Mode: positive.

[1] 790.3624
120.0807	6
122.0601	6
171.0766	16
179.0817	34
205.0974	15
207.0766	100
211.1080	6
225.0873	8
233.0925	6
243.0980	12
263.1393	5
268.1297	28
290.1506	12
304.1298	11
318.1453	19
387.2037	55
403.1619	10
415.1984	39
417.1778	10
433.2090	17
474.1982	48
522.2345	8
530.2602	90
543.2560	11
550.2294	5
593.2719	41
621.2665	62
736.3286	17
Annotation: Neutral losses: 3 H2O to 736.3286. Fragments with one fitting formula: 171.0766 C7H11N2O3+, 122.0601 C7H8NO+, 120.0807 C8H10N+. No confident formula. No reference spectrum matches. Observed at 3.9 min.

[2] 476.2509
70.0652	100	C4H8N+
72.0808	29	C4H10N+
120.0810	16	C8H10N+
127.0868	100	C6H11N2O+
155.0817	60	C7H11N2O2+
169.1340	10	C9H17N2O+
217.1342	26	C13H17N2O+
223.1084	14	C11H15N2O3+
226.1558	10	C11H20N3O2+
236.1402	6	C12H18N3O2+
245.1293	8	C14H17N2O2+
254.1507	17	C12H20N3O3+
311.1727	8
320.1614	28	C16H22N3O4+
373.2247	4
377.1831	6	C18H25N4O5+ (loss of C5H9NO)
476.2511	6	precursor
Annotation: Likely CC(C)C(NC(=O)CNC(=O)C1CCCN1C(=O)C(N)Cc1ccccc1)C(=O)NCC(=O)O or a close isomer (C23H33N5O6, [M+H]+). Confidence 0.72. Observed at 3.9 min.
Chance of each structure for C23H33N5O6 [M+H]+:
- 0.72 CC(C)C(NC(=O)CNC(=O)C1CCCN1C(=O)C(N)Cc1ccccc1)C(=O)NCC(=O)O
- 0.28 none of these

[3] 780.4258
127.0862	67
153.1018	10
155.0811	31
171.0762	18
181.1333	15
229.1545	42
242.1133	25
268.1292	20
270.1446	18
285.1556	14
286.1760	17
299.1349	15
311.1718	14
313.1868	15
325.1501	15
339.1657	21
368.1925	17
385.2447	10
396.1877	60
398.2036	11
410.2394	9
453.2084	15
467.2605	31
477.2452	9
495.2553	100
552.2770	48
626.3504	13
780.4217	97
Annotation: Fragments with one fitting formula: 171.0762 C7H11N2O3+. No confident formula. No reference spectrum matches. Observed at 3.9 min.

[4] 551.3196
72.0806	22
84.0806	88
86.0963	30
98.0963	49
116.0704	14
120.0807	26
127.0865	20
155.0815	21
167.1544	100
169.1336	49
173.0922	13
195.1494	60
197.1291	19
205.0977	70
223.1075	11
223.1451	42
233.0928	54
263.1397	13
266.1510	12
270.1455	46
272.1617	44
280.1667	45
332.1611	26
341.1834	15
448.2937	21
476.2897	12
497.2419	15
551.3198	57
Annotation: Fragments with one fitting formula: 173.0922 C7H13N2O3+, 169.1336 C9H17N2O+, 167.1544 C10H19N2+, 155.0815 C7H11N2O2+, 127.0865 C6H11N2O+, 120.0807 C8H10N+, 116.0704 C5H10NO2+, 98.0963 C6H12N+, 86.0963 C5H12N+, 84.0806 C5H10N+, 72.0806 C4H10N+. Ranked ion formulas (unconfirmed): C26H43N6O7+, score 0.12; C25H47N2O11+, score 0.09. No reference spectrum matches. Observed at 3.9 min.

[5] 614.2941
84.0808	4	C5H10N+
86.0601	5	C4H8NO+
86.0965	31	C5H12N+
127.0867	59	C6H11N2O+
143.1180	8	C7H15N2O+
155.0816	30	C7H11N2O2+
159.0919	5	C10H11N2+
171.0766	6	C7H11N2O3+
171.1129	5	C8H15N2O2+
188.0710	7	C11H10NO2+
189.0872	5	C7H13N2O4+
194.0927	6	C9H12N3O2+
205.0975	8	C11H13N2O2+
212.1031	4	C9H14N3O3+
220.1084	5	C11H14N3O2+
229.1550	30	C11H21N2O3+
238.1191	9	C11H16N3O3+
256.1302	6
286.1767	13
295.1406	8	C13H19N4O4+
302.1504	100	C16H20N3O3+
313.1512	8	C13H21N4O5+
351.1664	4	C16H23N4O5+
359.1713	25
368.1936	5	C16H26N5O5+
444.2446	12	C19H34N5O7+
456.2239	5	C23H30N5O5+
614.2955	18	precursor
Annotation: Best ion formula, uncertain: C29H40N7O8+. Confidence 0.83. Observed at 3.9 min.

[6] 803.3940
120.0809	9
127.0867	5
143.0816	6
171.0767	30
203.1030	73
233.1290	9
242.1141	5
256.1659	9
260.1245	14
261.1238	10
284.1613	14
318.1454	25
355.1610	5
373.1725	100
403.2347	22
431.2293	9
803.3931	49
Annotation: Fragments with one fitting formula: 171.0767 C7H11N2O3+, 143.0816 C6H11N2O2+, 127.0867 C6H11N2O+, 120.0809 C8H10N+. No confident formula. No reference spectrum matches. Observed at 4.0 min.

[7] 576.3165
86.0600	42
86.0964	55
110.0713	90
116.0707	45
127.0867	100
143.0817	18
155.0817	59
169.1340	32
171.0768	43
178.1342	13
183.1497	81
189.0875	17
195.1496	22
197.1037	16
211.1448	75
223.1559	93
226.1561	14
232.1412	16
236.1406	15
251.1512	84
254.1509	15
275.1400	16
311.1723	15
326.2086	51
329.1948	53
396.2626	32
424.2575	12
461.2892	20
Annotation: Fragments with one fitting formula: 171.0768 C7H11N2O3+, 169.1340 C9H17N2O+, 155.0817 C7H11N2O2+, 143.0817 C6H11N2O2+, 127.0867 C6H11N2O+, 116.0707 C5H10NO2+, 110.0713 C5H8N3+, 86.0964 C5H12N+, 86.0600 C4H8NO+. No confident formula. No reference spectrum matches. Observed at 4.0 min.

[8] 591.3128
84.0806	26	C5H10N+
86.0599	33	C4H8NO+
86.0962	22	C5H12N+
120.0807	77	C8H10N+
124.1119	18	C8H14N+
129.1021	61	C6H13N2O+
132.0654	100	C5H10NO3+
143.1178	14	C7H15N2O+
157.0970	21	C7H13N2O2+
171.0764	25	C7H11N2O3+
177.1022	24	C10H13N2O+
181.1335	26	C10H17N2O+
209.1286	33	C11H17N2O2+
211.1445	17	C11H19N2O2+
231.1495	47	C14H19N2O+
259.1441	33	C15H19N2O2+
262.1187	20	C13H16N3O3+
279.1343	25
285.1929	14
304.1655	13	C16H22N3O3+
313.1873	26	C14H25N4O4+
333.1924	24
358.2129	17
361.1869	35
432.2610	45
460.2549	31
478.2266	52	C20H33N5NaO7+
591.3179	45	precursor
Annotation: Likely formula C26H44N6O8 ([M+Na]+, ion C26H44N6NaO8+). This ion alone may not settle the call. Confidence 0.89. Observed at 4.0 min.

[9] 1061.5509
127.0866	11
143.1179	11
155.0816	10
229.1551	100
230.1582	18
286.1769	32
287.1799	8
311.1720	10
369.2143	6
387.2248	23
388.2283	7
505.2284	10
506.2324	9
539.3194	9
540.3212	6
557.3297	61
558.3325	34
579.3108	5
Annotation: Fragments with one fitting formula: 155.0816 C7H11N2O2+, 143.1179 C7H15N2O+, 127.0866 C6H11N2O+. No confident formula. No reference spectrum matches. Observed at 4.0 min.

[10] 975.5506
127.0865	12	C6H11N2O+
143.1178	9	C7H15N2O+
155.0815	9	C7H11N2O2+
229.1549	100	C11H21N2O3+
286.1767	34
311.1719	10
369.2139	4
387.2246	24
539.3185	14
557.3292	77
Annotation: Best ion formula, uncertain: C44H76N10NaO13+. This ion alone may not settle the call. Confidence 0.60. Observed at 4.0 min.

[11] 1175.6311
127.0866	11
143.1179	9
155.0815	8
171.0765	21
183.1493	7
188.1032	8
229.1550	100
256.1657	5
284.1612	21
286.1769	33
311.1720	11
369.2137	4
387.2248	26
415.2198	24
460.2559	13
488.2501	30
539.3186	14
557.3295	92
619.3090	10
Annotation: Fragments with one fitting formula: 171.0765 C7H11N2O3+, 155.0815 C7H11N2O2+, 143.1179 C7H15N2O+, 127.0866 C6H11N2O+. No confident formula. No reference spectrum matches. Observed at 4.1 min.

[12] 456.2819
70.0651	69	C4H8N+
72.0808	8	C4H10N+
86.0964	29	C5H12N+
127.0866	100	C6H11N2O+
143.1180	15	C7H15N2O+
155.0815	54	C7H11N2O2+
183.1493	8	C10H19N2O+
229.1550	48	C11H21N2O3+
240.1710	6	C12H22N3O2+
268.1659	8	C13H22N3O3+
286.1765	42	C13H24N3O4+
Annotation: Tentatively CCC(C)C(NC(=O)CNC(=O)C(CC(C)C)NC(=O)C1CCCN1C(=O)CN)C(=O)O or a related isomer (C21H37N5O6, [M+H]+). Confidence 0.51. Observed at 4.1 min.

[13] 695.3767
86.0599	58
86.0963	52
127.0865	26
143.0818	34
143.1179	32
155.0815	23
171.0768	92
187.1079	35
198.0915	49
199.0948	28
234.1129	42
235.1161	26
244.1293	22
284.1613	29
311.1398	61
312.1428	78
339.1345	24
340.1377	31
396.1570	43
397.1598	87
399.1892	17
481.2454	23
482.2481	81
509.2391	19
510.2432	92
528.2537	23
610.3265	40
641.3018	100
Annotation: Fragments with one fitting formula: 171.0768 C7H11N2O3+, 155.0815 C7H11N2O2+, 143.1179 C7H15N2O+, 143.0818 C6H11N2O2+, 127.0865 C6H11N2O+, 86.0963 C5H12N+, 86.0599 C4H8NO+. No confident formula. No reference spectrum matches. Observed at 4.1 min.

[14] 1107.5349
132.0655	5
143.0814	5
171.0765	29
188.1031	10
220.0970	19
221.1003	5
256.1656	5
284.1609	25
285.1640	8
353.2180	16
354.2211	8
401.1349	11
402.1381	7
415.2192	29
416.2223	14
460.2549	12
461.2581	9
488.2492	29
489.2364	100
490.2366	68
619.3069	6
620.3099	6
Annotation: Fragments with one fitting formula: 171.0765 C7H11N2O3+, 143.0814 C6H11N2O2+. No confident formula. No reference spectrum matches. Observed at 4.1 min.

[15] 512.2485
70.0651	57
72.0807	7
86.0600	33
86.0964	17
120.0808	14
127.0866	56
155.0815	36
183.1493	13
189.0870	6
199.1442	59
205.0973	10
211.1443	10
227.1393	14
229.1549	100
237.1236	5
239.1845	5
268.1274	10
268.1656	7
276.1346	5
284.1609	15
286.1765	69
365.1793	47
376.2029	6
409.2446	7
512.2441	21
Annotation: Fragments with one fitting formula: 155.0815 C7H11N2O2+, 127.0866 C6H11N2O+, 120.0808 C8H10N+, 86.0964 C5H12N+, 86.0600 C4H8NO+, 72.0807 C4H10N+, 70.0651 C4H8N+. No confident formula. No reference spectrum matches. Observed at 4.2 min.

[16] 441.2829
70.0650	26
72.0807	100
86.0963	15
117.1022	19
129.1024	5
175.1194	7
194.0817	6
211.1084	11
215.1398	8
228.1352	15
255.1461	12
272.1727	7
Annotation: Fragments with one fitting formula: 117.1022 C5H13N2O+, 86.0963 C5H12N+, 72.0807 C4H10N+, 70.0650 C4H8N+. Ranked ion formulas (unconfirmed): C20H37N6O5+, score 0.17. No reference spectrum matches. Observed at 4.2 min.

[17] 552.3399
86.0963	18	C5H12N+
116.0706	4	C5H10NO2+
127.0866	10	C6H11N2O+
140.1434	7	C9H18N+
155.0815	6	C7H11N2O2+
173.0922	7	C7H13N2O3+
181.1337	100	C10H17N2O+
183.1493	4	C10H19N2O+
209.1286	55	C11H17N2O2+
229.1550	5	C11H21N2O3+
294.2182	6	C16H28N3O2+
322.2127	29	C17H28N3O3+
340.2234	5	C17H30N3O4+
379.2344	25	C19H31N4O4+
494.2970	35	C24H40N5O6+ (loss of C3H6O)
Annotation: Best ion formula, uncertain: C27H46N5O7+. Confidence 0.57. Observed at 4.3 min.

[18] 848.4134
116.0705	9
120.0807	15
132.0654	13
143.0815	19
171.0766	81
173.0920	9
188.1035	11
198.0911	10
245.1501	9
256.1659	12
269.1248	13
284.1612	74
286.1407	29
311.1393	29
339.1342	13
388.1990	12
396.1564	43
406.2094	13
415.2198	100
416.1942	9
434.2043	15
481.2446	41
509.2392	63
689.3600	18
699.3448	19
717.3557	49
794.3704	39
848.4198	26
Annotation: Fragments with one fitting formula: 173.0920 C7H13N2O3+, 171.0766 C7H11N2O3+, 143.0815 C6H11N2O2+, 132.0654 C5H10NO3+, 120.0807 C8H10N+, 116.0705 C5H10NO2+. No confident formula. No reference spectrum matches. Observed at 4.3 min.

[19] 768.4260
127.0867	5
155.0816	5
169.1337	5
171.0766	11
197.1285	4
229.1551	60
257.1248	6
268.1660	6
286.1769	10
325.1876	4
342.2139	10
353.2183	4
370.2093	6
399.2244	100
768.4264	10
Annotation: Fragments with one fitting formula: 171.0766 C7H11N2O3+, 169.1337 C9H17N2O+. No confident formula. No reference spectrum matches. Observed at 4.4 min.

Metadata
Organism or sample type: Burkholderia
Instrument: Orbitrap ID-X
This injection: method: Orbitrap ID-X LC-MS/MS; medium: 2S4G; extract: butanol
Data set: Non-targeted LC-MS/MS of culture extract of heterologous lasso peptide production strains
